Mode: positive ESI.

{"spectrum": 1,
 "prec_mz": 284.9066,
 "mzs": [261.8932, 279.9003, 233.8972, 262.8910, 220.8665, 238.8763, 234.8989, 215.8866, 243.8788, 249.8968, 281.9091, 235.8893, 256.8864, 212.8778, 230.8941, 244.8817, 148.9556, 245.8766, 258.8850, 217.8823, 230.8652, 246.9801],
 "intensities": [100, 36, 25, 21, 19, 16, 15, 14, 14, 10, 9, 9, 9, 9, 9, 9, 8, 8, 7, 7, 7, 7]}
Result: Reads as inorganic or metal-containing ion. Confidence 0.80. Retention 413 s.

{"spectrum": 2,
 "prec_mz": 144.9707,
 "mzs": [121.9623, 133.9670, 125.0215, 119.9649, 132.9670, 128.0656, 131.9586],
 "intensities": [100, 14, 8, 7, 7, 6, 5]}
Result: Reads as inorganic or metal-containing ion. A better scan would help confirm this. Confidence 0.65. Retention 416 s.

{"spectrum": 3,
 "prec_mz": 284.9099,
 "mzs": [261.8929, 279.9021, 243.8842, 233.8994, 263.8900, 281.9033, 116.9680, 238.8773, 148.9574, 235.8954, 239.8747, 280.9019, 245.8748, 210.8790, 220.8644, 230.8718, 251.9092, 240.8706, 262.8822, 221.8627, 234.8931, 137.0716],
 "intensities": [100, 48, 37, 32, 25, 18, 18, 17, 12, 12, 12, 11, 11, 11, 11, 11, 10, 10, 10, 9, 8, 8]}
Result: Reads as inorganic or metal-containing ion. A better scan would help confirm this. Confidence 0.75. Retention 417 s.

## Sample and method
Sample origin: Homo sapiens
Instrument: maXis
Study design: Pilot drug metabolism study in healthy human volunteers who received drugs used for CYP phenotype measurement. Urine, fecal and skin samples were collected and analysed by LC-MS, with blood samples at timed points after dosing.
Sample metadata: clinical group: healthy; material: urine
Dataset: DrugMetabolism
Accession: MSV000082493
